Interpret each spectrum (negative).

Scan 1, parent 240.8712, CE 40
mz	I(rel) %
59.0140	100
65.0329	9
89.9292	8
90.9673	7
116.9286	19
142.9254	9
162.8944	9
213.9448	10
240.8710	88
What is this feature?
Reads as inorganic or metal-containing ion. The spectrum may be mixed. RT 46 s.

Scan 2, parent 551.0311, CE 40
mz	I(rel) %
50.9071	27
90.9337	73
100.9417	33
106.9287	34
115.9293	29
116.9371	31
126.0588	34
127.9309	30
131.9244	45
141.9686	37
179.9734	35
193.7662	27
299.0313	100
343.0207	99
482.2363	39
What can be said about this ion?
Reads as inorganic or metal-containing ion. RT 66 s.

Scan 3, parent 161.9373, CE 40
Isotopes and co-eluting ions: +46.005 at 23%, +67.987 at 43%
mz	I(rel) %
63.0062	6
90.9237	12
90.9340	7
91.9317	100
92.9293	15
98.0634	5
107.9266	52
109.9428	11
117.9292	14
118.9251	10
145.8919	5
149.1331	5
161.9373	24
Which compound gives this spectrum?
Reads as inorganic or metal-containing ion. RT 67 s.

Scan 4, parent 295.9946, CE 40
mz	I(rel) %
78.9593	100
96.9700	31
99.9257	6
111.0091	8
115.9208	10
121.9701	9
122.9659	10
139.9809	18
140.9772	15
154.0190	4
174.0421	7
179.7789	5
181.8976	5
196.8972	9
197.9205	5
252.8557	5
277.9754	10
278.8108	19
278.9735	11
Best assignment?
Reads as inorganic or metal-containing ion. RT 68 s.

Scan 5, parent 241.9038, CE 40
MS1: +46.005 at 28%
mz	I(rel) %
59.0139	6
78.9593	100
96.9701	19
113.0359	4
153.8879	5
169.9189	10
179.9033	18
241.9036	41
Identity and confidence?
Reads as inorganic or metal-containing ion. RT 69 s.

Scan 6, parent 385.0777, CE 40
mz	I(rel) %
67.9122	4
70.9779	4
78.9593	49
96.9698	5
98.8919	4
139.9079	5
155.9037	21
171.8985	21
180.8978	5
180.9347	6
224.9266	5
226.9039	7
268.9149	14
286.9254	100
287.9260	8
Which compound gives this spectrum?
Reads as inorganic or metal-containing ion. The spectrum may be mixed. RT 69 s.

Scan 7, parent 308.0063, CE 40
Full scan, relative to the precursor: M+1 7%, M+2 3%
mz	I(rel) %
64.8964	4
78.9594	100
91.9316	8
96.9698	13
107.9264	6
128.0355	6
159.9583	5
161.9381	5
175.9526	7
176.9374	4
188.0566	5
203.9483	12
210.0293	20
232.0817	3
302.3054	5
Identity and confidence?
Reads as inorganic or metal-containing ion. RT 69 s.

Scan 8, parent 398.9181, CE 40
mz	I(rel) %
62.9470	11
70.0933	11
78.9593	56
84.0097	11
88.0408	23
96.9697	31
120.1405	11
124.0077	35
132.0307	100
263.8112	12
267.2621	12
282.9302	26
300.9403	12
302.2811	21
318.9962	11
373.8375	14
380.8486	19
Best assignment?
No confident match or formula. The spectrum may be mixed. RT 71 s.

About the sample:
Species: Mus musculus
Acquired on: Thermo Q Exactive HF hybrid Orbitrap
This injection: material: anterior cingulate cortex; genotype: Shank3b knockout; sample source: Anterior Cingulate Cortex; treatment: KO
Project: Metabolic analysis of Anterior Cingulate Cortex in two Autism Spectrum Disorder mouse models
